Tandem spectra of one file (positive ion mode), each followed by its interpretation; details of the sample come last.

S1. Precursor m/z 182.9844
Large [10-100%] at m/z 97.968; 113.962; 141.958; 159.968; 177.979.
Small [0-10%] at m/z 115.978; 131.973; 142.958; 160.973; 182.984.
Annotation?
Reads as inorganic or metal-containing ion. tR 10.0 min.

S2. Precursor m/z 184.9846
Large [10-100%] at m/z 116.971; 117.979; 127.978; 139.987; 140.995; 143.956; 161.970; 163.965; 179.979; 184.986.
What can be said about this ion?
Reads as inorganic or metal-containing ion. tR 10.0 min.

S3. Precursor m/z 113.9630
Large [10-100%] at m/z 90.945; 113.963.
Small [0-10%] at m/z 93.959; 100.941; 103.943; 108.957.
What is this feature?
Likely iron adduct ion: FeC2H4NO+. This scan alone may not settle the call. tR 10.0 min.

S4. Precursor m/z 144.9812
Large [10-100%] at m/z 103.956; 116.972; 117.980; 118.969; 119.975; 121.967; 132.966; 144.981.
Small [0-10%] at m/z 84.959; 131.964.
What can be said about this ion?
Tentative composition C2H7ClO3P+. This scan alone may not settle the call. Some main peaks are unassigned, so the spectrum may be mixed. tR 10.0 min.

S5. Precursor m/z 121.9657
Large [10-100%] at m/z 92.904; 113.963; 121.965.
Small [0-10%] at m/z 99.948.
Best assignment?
Reads as inorganic or metal-containing ion. This scan alone may not settle the call. tR 10.0 min.

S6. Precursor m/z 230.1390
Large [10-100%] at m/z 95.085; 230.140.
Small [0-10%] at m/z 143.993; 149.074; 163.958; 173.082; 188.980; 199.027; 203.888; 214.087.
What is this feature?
Tentative composition C12H16N5+. Another ion of the same compound would help confirm this. tR 10.0 min.

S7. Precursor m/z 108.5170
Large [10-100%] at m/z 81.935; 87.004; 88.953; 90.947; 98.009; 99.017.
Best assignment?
Reads as inorganic or metal-containing ion. This scan alone may not settle the call. tR 10.0 min.

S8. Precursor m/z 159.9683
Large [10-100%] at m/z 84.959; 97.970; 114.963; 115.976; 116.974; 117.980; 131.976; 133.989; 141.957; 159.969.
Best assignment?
Tentative composition C4H2NO4S+. This scan alone may not settle the call. tR 10.0 min.

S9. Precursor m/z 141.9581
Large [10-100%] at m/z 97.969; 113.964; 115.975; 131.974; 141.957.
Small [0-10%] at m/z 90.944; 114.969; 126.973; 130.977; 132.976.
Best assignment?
Reads as inorganic or metal-containing ion. tR 10.0 min.

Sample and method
Sample origin: Homo sapiens
MS platform: maXis
Preparation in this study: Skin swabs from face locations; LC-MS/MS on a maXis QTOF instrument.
Sample: treatment: Colgate facial cleanser; time: day 1, 24 hours after first use; material: facial skin swab
Dataset: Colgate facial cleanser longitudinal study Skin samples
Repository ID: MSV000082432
